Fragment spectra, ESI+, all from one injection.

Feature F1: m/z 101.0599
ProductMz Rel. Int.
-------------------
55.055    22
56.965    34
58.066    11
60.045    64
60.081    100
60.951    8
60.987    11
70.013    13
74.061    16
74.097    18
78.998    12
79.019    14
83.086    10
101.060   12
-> Ion formula probably C5H9O2+. The call may need more than this one scan. Some main peaks are unassigned, so the spectrum may be mixed. The spectrum may be mixed. It comes off at 139 s. Collision energy 40.

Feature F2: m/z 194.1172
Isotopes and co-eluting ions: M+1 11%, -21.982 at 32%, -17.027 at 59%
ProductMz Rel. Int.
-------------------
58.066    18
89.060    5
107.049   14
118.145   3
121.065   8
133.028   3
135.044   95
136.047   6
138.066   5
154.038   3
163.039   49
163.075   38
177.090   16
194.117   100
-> C11H16NO2+; most likely C11H15NO2 as [M+H]+. No structure assigned. (p = 0.79). It comes off at 136 s. Collision energy 40.
Peak formulas, by exact mass: 194.117 = precursor; 163.075 = C10H11O2+; 135.044 = C8H7O2+; 121.065 = C8H9O+; 107.049 = C7H7O+; 58.066 = C3H8N+
Structure candidates for C11H15NO2 [M+H]+, most likely first: 3,4-Methylenedioxy-N-methylamphetamine (MDMA), CNC(C)Cc1ccc2c(c1)OCO2, p=0.12; n-methylsalsolinol, CC1c2cc(O)c(O)cc2CCN1C, p=0.05; 4-[2-(methylamino)propyl]benzoic acid, CNC(C)Cc1ccc(C(=O)O)cc1, p=0.04; something else, p=0.79

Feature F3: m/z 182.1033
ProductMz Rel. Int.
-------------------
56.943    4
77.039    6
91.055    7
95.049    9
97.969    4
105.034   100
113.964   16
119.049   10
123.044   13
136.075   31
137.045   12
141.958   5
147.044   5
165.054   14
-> Small ions: 123.044 C7H7O2+. The spectrum may be mixed. It comes off at 136 s. Collision energy 40.

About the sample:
Sample origin: Homo sapiens
MS platform: Thermo Q Exactive HF-X Orbitrap
Sample: method: positive ion mode; strain: SNU-668 Erastin-resistant; material: gastric cancer cells; genotype: non-targeting control shRNA; treatment: Control; chromatography: Reversed phase; ACQUITY UPLC HSS T3 (100 x 2.1 mm, 1.8 µm)
Study: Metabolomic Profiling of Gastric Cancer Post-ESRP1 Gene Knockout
